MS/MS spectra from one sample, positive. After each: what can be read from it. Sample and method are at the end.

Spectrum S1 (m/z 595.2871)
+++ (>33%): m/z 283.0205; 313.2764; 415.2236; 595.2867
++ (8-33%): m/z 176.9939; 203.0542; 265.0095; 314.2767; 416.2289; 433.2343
Likely the lipid LPI 16:0 (C25H49O12P, [M+Na]+). RT 6.8 min.
Assigned peaks: 176.9939: C3H7NaO5P+; 203.0542: C6H12NaO6+; 265.0095: C6H11NaO8P+; 283.0205: C6H13NaO9P+; 313.2764: C19H37O3+; 415.2236: C19H37NaO6P+; 433.2343: C19H39NaO7P+; 595.2867: precursor

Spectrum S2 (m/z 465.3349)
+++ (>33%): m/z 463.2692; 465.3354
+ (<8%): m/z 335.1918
The ion is C29H46NaO3+. Another ion of the same compound would help confirm this. RT 7.0 min.

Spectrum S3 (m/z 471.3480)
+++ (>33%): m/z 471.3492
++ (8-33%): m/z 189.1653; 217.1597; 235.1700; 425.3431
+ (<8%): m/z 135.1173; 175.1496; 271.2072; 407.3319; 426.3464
Tentatively enoxolone, CC1(C(=O)O)CCC2(C)CCC3(C)C(=CC(=O)C4C5(C)CCC(O)C(C)(C)C5CCC43C)C2C1 (C30H46O4, [M+H]+). RT 7.2 min.
Assigned peaks: 135.1173: C10H15+; 175.1496: C13H19+; 189.1653: C14H21+; 217.1597: C15H21O+; 235.1700: C15H23O2+; 271.2072: C19H27O+; 407.3319: C29H43O+ (loss of CH2O2 + H2O); 425.3431: C29H45O2+ (loss of CH2O2); 471.3492: precursor
Structure candidates for C30H46O4 [M+H]+, most likely first: 0.59 enoxolone, CC1(C(=O)O)CCC2(C)CCC3(C)C(=CC(=O)C4C5(C)CCC(O)C(C)(C)C5CCC43C)C2C1; 0.07 Obtusilin, CC1CCC2(C(=O)O)CCC3(C)C(=CC(=O)C4C5(C)CCC(O)C(C)(C)C5CCC43C)C2C1C; 0.05 CC1(C)CCC2(C(=O)O)CCC3(C)C(=CC(=O)C4C5(C)CCC(O)C(C)(C)C5CCC43C)C2C1; 0.29 something else

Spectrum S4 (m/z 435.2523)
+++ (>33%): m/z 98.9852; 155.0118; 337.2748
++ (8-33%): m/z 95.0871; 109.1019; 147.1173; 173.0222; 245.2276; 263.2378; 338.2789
A weak lead: LPA 18:2, C21H39O7P, [M+H]+. RT 7.2 min.
Assigned peaks: 98.9852: H4O4P+; 109.1019: C8H13+; 147.1173: C11H15+; 155.0118: C3H8O5P+; 173.0222: C3H10O6P+; 245.2276: C18H29+; 263.2378: C18H31O+; 337.2748: C21H37O3+ (loss of H3PO4)

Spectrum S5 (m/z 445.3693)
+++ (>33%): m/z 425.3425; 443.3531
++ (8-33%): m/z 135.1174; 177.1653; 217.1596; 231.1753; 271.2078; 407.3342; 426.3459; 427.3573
The ion is C29H49O3+. RT 7.3 min.

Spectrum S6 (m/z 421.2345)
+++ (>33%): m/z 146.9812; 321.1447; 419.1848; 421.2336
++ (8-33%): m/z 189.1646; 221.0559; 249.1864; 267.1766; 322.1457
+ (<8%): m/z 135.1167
Tentatively Tri(butoxyethyl)phosphate, CCCCOCCOP(=O)(OCCOCCCC)OCCOCCCC (C18H39O7P, [M+Na]+). RT 7.3 min.

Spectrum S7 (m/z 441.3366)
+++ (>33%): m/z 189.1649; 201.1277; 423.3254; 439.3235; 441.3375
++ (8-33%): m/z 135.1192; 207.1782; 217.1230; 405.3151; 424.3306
Losses from the precursor: H2O to 423.3254, 2 H2O to 405.3151. RT 7.4 min.

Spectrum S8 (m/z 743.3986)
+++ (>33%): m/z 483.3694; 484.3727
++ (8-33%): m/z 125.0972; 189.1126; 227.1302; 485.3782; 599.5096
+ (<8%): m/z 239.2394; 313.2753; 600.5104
A weak lead: PI 25:1;O2, C34H63O15P, [M+H]+. RT 7.4 min.
Assigned peaks: 125.0972: C8H13O+; 189.1126: C9H17O4+; 227.1302: C12H19O4+; 239.2394: C16H31O+; 313.2753: C19H37O3+; 483.3694: C28H51O6+

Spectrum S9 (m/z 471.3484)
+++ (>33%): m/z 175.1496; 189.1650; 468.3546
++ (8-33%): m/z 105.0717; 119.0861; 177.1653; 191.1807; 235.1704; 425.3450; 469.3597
Likely formula C30H46O4 ([M+H]+, ion C30H47O4+). RT 7.8 min.
Assigned peaks: 119.0861: C9H11+; 175.1496: C13H19+; 177.1653: C13H21+; 189.1650: C14H21+; 191.1807: C14H23+; 235.1704: C15H23O2+; 425.3450: C29H45O2+ (loss of CH2O2)

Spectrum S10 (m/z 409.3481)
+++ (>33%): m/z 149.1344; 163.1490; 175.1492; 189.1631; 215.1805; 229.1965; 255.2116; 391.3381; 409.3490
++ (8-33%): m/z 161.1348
The ion is C29H45O+. RT 7.9 min.
Assigned peaks: 163.1490: C12H19+; 175.1492: C13H19+; 215.1805: C16H23+; 229.1965: C17H25+; 255.2116: C19H27+; 391.3381: C29H43+ (loss of H2O); 409.3490: precursor

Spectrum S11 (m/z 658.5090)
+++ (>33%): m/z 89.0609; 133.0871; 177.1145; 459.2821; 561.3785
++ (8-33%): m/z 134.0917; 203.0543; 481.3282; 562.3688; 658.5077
By mass alone: 133.0871 C6H13O3+, 89.0609 C4H9O2+. Commonly read as 133.0871 (polyethylene glycol unit), 89.0609 (polyethylene glycol unit), though other structures fit. RT 8.1 min.

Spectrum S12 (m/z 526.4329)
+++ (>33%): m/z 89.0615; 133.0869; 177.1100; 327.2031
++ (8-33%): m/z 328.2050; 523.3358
Best ion formula, uncertain: C27H60NO8+. The call may need more than this one scan. RT 8.1 min.
Assigned peaks: 327.2031: C14H31O8+
Structure candidates for C27H56O8 [M+NH4]+, most likely first: 0.13 CCCCCCCCCCCCCOCCOCCOCCOCCOCCOCCOCCO; 0.10 CC(C)CCCCCCCCCCOCCOCCOCCOCCOCCOCCOCCO; 0.77 something else

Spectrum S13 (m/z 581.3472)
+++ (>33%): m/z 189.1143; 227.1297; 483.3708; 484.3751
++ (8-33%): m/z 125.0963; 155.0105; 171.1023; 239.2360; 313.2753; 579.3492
Losses from the precursor: H3PO4 to 483.3708. Tentative formulas, best first: C29H50N4O6P+, score 0.11. RT 8.2 min.

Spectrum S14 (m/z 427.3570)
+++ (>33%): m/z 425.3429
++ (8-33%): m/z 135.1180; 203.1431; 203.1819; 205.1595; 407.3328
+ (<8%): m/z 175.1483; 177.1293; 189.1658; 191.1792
Best ion formula, uncertain: C29H47O2+. RT 8.4 min.

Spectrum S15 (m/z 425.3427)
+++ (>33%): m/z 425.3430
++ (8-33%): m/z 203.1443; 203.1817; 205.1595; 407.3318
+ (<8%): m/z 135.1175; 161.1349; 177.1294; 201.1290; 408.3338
Likely formula C29H44O2 ([M+H]+, ion C29H45O2+). RT 8.4 min.
Assigned peaks: 135.1175: C10H15+; 201.1290: C14H17O+; 203.1443: C14H19O+; 205.1595: C14H21O+; 407.3318: C29H43O+ (loss of H2O)

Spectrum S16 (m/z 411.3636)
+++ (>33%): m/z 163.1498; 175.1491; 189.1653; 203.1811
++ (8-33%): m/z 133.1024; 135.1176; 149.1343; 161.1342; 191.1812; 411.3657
Likely formula C29H46O ([M+H]+, ion C29H47O+). Class: Prenol lipids. RT 8.7 min.
Assigned peaks: 133.1024: C10H13+; 135.1176: C10H15+; 149.1343: C11H17+; 161.1342: C12H17+; 163.1498: C12H19+; 175.1491: C13H19+; 189.1653: C14H21+; 191.1812: C14H23+; 203.1811: C15H23+; 411.3657: precursor
Structure candidates for C29H46O [M+H]+, most likely first: 0.29 CC1(C)CCC2CCC3(C)C(=CCC4C5(C)CCC(=O)C(C)(C)C5CCC43C)C2C1; 0.03 CC1CCC2(C)CCC3(C)C(=CCC4C5(C)CCC(=O)C(C)C5CCC43C)C2C1C; 0.68 something else

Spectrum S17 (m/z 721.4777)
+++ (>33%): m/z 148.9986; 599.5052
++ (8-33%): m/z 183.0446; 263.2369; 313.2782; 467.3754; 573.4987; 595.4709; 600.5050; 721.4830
Likely formula C39H71O8P ([M+Na]+, ion C39H71NaO8P+). RT 8.9 min.
Assigned peaks: 148.9986: C2H7NaO4P+; 183.0446: C12H7O2+; 263.2369: C16H32NaO+; 599.5052: C37H68NaO4+; 721.4830: precursor
Structure candidates for C39H71O8P [M+Na]+, most likely first: 0.30 CCC=CCC=CCC=CCCCCCCCC(=O)OC(COC(=O)CCCCCCCCCCCCCCC)COP(=O)(O)OCC; 0.05 CCCCCC=CCCCCCCCC(=O)OCC(COP(=O)(O)OCC)OC(=O)CCCCCCCC=CCC=CCCCCCC; 0.04 CCC=CCC=CCC=CCCCCCCCCCC(=O)OC(COC(=O)CCCCCCCCCCCCC)COP(=O)(O)OCC; 0.61 something else

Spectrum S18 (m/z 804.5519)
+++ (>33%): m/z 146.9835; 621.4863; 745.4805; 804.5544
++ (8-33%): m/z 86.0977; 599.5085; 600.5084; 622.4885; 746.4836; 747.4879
Likely formula C44H80NO8P ([M+Na]+, ion C44H80NNaO8P+). Class: Glycerophospholipids. RT 9.2 min.
Assigned peaks: 86.0977: C5H12N+; 146.9835: C2H5NaO4P+; 599.5085: C39H67O4+; 745.4805: C41H71NaO8P+ (loss of C3H9N); 804.5544: precursor

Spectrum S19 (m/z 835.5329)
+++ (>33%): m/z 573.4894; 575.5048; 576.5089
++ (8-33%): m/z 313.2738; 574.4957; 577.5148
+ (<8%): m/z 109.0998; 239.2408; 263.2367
Likely formula C43H79O13P ([M+H]+, ion C43H80O13P+). Class: Glycerophospholipids. RT 9.5 min.
Assigned peaks: 573.4894: C37H65O4+; 575.5048: C37H67O4+

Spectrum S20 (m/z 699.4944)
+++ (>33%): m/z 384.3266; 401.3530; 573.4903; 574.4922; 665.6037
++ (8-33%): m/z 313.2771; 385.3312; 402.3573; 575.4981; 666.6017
Tentatively CCC=CCC=CCC=CCCCCCCCC(=O)OC(COC(=O)CCCCCCCCCCCCCCC)COP(=O)(O)OCC or a related isomer (C39H71O8P, [M+H]+). A better scan would help confirm this. RT 9.6 min.
Assigned peaks: 313.2771: C19H37O3+; 573.4903: C37H65O4+
Structure candidates for C39H71O8P [M+H]+, most likely first: 0.55 CCC=CCC=CCC=CCCCCCCCC(=O)OC(COC(=O)CCCCCCCCCCCCCCC)COP(=O)(O)OCC; 0.03 CCC=CCC=CCC=CCCCCCCCC(=O)OCC(COP(=O)(O)OCC)OC(=O)CCCCCCCCCCCCCCC (in silico); 0.42 something else

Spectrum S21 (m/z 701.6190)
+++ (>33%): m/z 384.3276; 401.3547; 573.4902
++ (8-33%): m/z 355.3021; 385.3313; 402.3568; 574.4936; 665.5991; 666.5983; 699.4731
Best ion formula, uncertain: C44H81N2O4+. RT 9.6 min.
Assigned peaks: 355.3021: C25H39O+; 384.3276: C26H42NO+; 401.3547: C26H45N2O+; 573.4902: C37H65O4+; 665.5991: C44H77N2O2+ (loss of 2 H2O)
Structure candidates for C44H80N2O4 [M+H]+, most likely first: 0.14 CCCCCCC(O)CCCCCCCCCCC(=O)NCc1cccc(CNC(=O)CCCCCCCCCCC(O)CCCCCC)c1; 0.08 CCCCCCC(O)CCCCCCCCCCC(=O)NCc1ccc(CNC(=O)CCCCCCCCCCC(O)CCCCCC)cc1; 0.78 something else

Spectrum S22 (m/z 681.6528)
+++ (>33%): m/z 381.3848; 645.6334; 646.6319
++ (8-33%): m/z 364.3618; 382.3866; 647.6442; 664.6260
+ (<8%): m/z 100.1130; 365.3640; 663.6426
Tentatively CCCCCCC(O)CCCCCCCCCCC(=O)NCCCCCCNC(=O)CCCCCCCCCCC(O)CCCCCC or a related isomer (C42H84N2O4, [M+H]+). Class: Fatty Acyls. RT 9.7 min.
Assigned peaks: 100.1130: C6H14N+; 381.3848: C24H49N2O+; 645.6334: C42H81N2O2+ (loss of 2 H2O); 663.6426: C42H83N2O3+ (loss of H2O); 664.6260: C42H82NO4+ (loss of NH3)
Structure candidates for C42H84N2O4 [M+H]+, most likely first: 0.51 CCCCCCC(O)CCCCCCCCCCC(=O)NCCCCCCNC(=O)CCCCCCCCCCC(O)CCCCCC; 0.04 CCCCCCCCC(O)CCCCCCCCC(=O)NCCCCCCNC(=O)CCCCCCCCC(O)CCCCCCCC; 0.45 something else

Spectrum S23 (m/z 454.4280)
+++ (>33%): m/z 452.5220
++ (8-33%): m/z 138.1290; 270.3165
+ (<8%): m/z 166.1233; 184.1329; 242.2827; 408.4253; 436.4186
The ion is C28H56NO3+. Some main peaks are unassigned, so the spectrum may be mixed. RT 9.7 min.

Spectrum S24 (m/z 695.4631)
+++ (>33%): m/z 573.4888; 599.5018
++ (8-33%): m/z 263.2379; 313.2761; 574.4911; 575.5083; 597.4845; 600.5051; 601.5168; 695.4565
Best ion formula, uncertain: C37H69NaO8P+. RT 10.0 min.
Assigned peaks: 263.2379: C18H31O+; 313.2761: C19H37O3+; 573.4888: C35H66NaO4+; 599.5018: C37H68NaO4+ (loss of HO4P)
Structure candidates for C37H69O8P [M+Na]+, most likely first: 0.11 CCCCCCC=CCCCCCCCC(=O)OCC(COP(=O)(O)OCC)OC(=O)CCCCCCCC=CCCCCCC; 0.89 something else

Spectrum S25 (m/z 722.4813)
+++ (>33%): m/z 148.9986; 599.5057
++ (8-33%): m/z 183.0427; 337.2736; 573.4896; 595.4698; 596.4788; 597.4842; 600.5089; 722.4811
Likely formula C39H71O8P ([M+Na]+, ion C39H71NaO8P+). What was isolated is the M+1 isotope of that ion. RT 10.1 min.

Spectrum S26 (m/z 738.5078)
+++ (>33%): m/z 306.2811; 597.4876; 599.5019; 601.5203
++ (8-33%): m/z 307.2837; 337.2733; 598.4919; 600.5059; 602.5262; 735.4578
Likely formula C39H74NO8P ([M+Na]+, ion C39H74NNaO8P+). Class: Glycerophospholipids. RT 10.1 min.
Assigned peaks: 306.2811: C20H36NO+; 337.2733: C19H38NaO3+; 597.4876: C37H66NaO4+; 599.5019: C37H68NaO4+; 601.5203: C37H70NaO4+

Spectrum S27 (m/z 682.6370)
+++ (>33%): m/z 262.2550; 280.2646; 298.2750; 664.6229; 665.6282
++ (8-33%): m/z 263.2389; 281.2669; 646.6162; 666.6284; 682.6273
Best ion formula, uncertain: C42H84NO5+. The call may need more than this one scan. RT 10.2 min.
Assigned peaks: 262.2550: C18H32N+; 263.2389: C18H31O+; 280.2646: C18H34NO+; 298.2750: C18H36NO2+; 646.6162: C42H80NO3+ (loss of 2 H2O)

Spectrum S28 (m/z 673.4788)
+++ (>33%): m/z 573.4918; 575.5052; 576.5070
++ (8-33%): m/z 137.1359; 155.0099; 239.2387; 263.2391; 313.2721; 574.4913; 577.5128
Losses from the precursor: H3PO4 to 575.5052. RT 10.3 min.

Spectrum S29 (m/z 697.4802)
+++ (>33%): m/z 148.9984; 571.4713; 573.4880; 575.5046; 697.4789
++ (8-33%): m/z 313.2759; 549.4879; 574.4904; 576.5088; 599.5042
Likely formula C37H71O8P ([M+Na]+, ion C37H71NaO8P+). A better scan would help confirm this. RT 10.7 min.
Assigned peaks: 148.9984: C2H7NaO4P+; 313.2759: C19H37O3+; 571.4713: C35H64NaO4+; 573.4880: C35H66NaO4+; 575.5046: C35H68NaO4+; 599.5042: C37H68NaO4+ (loss of H3PO4); 697.4789: precursor
Structure candidates for C37H71O8P [M+Na]+, most likely first: 0.29 CCCCCCC=CCCCCCCCC(=O)OC(COC(=O)CCCCCCCCCCCCCCC)COP(=O)(O)OCC; 0.04 CCCCCCCCC=CCCCCCCCC(=O)OC(COC(=O)CCCCCCCCCCCCC)COP(=O)(O)OCC; 0.67 something else

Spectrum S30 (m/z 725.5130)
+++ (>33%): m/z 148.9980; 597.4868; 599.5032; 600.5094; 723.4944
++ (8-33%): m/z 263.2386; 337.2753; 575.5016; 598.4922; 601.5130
Best ion formula, uncertain: C41H74O8P+. RT 10.7 min.

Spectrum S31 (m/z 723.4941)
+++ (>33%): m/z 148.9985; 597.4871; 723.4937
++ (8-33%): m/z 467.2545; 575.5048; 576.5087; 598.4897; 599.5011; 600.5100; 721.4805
Tentatively CCCCCC=CCC=CCCCCCCCC(=O)OCC(COP(=O)(O)OCC)OC(=O)CCCCCCCCCCCCCCC or a related isomer (C39H73O8P, [M+Na]+). Class: Glycerophospholipids. RT 10.7 min.
Assigned peaks: 148.9985: C2H7NaO4P+; 467.2545: C23H41NaO6P+; 723.4937: precursor
Structure candidates for C39H73O8P [M+Na]+, most likely first: 0.30 1-palmitoyl-2-linoleoyl-glycero-3-phosphoethanol, CCCCCC=CCC=CCCCCCCCC(=O)OC(COC(=O)CCCCCCCCCCCCCCC)COP(=O)(O)OCC; 0.20 CCCCCC=CCC=CCCCCCCCC(=O)OCC(COP(=O)(O)OCC)OC(=O)CCCCCCCCCCCCCCC; 0.04 CCCCCC=CCC=CCCCCCCCC(=O)OC(COC(=O)C(C)CCCCCCCCCCCCC)COP(=O)(O)OCC; 0.46 something else

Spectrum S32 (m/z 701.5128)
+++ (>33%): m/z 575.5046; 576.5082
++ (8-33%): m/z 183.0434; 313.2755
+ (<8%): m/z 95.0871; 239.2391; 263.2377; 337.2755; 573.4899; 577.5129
Likely formula C39H73O8P ([M+H]+, ion C39H74O8P+). Class: Glycerophospholipids. RT 10.8 min.
Assigned peaks: 183.0434: C5H12O5P+; 239.2391: C16H31O+; 263.2377: C18H31O+; 313.2755: C19H37O3+; 337.2755: C21H37O3+; 575.5046: C37H67O4+
Structure candidates for C39H73O8P [M+H]+, most likely first: 0.30 1-palmitoyl-2-linoleoyl-glycero-3-phosphoethanol, CCCCCC=CCC=CCCCCCCCC(=O)OC(COC(=O)CCCCCCCCCCCCCCC)COP(=O)(O)OCC; 0.13 CCCCCC=CCC=CCCCCCCCC(=O)OCC(COP(=O)(O)OCC)OC(=O)CCCCCCCCCCCCCCC; 0.03 CCCCCC=CCC=CCCCCCCCC(=O)OC(COC(=O)C(C)CCCCCCCCCCCCC)COP(=O)(O)OCC; 0.54 something else

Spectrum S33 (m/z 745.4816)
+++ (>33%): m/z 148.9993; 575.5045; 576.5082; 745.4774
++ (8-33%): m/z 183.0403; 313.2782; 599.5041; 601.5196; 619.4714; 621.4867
Likely formula C41H71O8P ([M+Na]+, ion C41H71NaO8P+). Another ion of the same compound would help confirm this. RT 10.9 min.
Assigned peaks: 621.4867: C39H66NaO4+; 745.4774: precursor

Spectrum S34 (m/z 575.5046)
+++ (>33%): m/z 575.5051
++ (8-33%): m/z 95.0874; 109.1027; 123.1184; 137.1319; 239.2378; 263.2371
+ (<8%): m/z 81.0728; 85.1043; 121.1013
Best ion formula, uncertain: C37H67O4+. The call may need more than this one scan. RT 10.9 min.

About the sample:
Study organism: Homo sapiens
MS platform: maXis II
Material: orange
Food description: Orange fruit
Study: Foodomics - Workshop Dataset
